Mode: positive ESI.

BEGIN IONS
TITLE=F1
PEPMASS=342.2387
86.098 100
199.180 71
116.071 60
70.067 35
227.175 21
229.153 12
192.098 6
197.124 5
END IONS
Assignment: The ion is C17H32N3O4+. Class: Carboxylic acids and derivatives. Estimated probability 1.00. tR 570 s.
Peaks: 116.071 C5H10NO2+; 192.098 C6H14N3O4+; 199.180 C11H23N2O+; 227.175 C12H23N2O2+

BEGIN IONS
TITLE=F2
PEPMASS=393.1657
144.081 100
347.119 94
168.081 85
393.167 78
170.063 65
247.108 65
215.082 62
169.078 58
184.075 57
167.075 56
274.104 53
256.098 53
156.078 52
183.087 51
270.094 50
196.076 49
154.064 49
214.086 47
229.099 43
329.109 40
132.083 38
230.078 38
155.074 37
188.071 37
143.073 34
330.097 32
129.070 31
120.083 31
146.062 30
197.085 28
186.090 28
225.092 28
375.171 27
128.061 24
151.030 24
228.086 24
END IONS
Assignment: Losses from the precursor: C6H10O4 to 247.108. Fragments with one fitting formula: 144.081 C10H10N+, 129.070 C10H9+. Formula: undetermined. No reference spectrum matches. tR 570 s.

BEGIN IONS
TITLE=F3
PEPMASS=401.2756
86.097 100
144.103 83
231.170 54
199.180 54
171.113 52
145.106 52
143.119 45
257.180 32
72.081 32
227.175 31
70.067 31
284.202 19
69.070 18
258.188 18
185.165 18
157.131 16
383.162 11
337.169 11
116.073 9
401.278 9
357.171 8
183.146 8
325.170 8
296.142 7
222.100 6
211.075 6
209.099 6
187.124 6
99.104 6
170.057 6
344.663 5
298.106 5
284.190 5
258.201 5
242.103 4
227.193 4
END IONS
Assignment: Best ion formula, uncertain: C19H37N4O5+. The call may need more than this one scan. Estimated probability 0.69. tR 570 s.
Peaks: 69.070 C5H9+; 72.081 C4H10N+; 86.097 C5H12N+; 143.119 C7H15N2O+; 144.103 C7H14NO2+; 170.057 C6H8N3O3+; 171.113 C8H15N2O2+; 185.165 C10H21N2O+; 187.124 C12H15N2+; 199.180 C11H23N2O+; 211.075 C14H11O2+; 227.175 C12H23N2O2+; 231.170 C11H23N2O3+; 242.103 C11H16NO5+; 257.180 C17H23NO+•; 284.202 C17H24N4+•; 401.278 C19H37N4O5+ precursor

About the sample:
Source given for the study: vinegar
Mass spectrometer: Agilent 5977B,  TripleTOF5600
Material: commercial vinegar
Title: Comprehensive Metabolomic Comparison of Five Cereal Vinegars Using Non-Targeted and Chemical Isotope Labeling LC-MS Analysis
Tags: GC-MS, LC-MS
